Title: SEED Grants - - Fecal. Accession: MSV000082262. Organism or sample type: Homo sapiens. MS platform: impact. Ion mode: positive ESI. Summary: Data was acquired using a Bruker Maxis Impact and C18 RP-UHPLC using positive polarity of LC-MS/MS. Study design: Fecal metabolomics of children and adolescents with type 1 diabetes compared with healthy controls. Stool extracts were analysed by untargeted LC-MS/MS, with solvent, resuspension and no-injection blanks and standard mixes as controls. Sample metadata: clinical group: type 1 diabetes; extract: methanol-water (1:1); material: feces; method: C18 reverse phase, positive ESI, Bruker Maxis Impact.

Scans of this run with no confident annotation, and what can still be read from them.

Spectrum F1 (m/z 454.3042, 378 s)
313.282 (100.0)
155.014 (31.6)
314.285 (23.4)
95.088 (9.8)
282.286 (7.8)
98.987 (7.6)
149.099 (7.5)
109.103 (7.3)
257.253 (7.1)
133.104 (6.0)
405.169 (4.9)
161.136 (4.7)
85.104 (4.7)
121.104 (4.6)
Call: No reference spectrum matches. No confident formula. Neutral losses: C2H8NO4P to 313.282. Low-mass fragments fit 109.103 C8H13+, 95.088 C7H11+.

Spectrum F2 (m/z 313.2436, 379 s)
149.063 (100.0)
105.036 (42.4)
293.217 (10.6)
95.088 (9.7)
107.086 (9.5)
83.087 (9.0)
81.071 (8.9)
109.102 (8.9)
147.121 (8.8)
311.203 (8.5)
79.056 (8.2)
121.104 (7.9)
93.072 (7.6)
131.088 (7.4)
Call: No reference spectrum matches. No confident formula. Low-mass fragments fit 109.102 C8H13+, 83.087 C6H11+, 81.071 C6H9+, 79.056 C6H7+.

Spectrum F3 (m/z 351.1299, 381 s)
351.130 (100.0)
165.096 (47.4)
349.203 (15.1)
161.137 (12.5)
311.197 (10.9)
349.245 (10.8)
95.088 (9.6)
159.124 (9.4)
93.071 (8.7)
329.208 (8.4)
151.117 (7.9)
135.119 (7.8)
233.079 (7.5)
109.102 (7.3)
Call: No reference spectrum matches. No confident formula. Low-mass fragments fit 135.119 C10H15+, 109.102 C8H13+, 93.071 C7H9+.

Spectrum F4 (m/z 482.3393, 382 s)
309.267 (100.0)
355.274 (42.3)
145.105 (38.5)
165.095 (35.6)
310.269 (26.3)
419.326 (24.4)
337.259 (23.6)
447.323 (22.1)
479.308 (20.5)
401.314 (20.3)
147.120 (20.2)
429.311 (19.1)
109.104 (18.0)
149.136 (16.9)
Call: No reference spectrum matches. No confident formula.

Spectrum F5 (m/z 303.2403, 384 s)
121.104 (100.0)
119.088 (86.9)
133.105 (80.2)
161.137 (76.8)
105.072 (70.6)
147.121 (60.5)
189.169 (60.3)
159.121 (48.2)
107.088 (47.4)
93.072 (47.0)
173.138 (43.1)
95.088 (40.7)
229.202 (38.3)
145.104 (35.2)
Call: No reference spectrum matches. No confident formula. Low-mass fragments fit 95.088 C7H11+.

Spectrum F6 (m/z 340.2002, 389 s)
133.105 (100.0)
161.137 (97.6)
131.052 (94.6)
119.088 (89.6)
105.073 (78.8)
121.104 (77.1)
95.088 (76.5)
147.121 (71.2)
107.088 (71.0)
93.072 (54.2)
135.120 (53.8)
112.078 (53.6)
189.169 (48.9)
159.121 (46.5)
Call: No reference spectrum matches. No confident formula.

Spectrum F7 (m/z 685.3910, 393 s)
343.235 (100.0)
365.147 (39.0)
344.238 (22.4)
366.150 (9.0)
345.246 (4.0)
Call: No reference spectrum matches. Candidate ion formulas, none certain: C30H63NaO13P+, score 0.08.

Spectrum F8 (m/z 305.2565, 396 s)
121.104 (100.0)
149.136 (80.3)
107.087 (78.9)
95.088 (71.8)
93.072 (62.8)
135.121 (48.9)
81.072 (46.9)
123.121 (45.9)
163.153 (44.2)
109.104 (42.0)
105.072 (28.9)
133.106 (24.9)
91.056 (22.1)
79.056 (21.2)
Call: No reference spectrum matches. No confident formula. Low-mass fragments fit 81.072 C6H9+, 79.056 C6H7+.
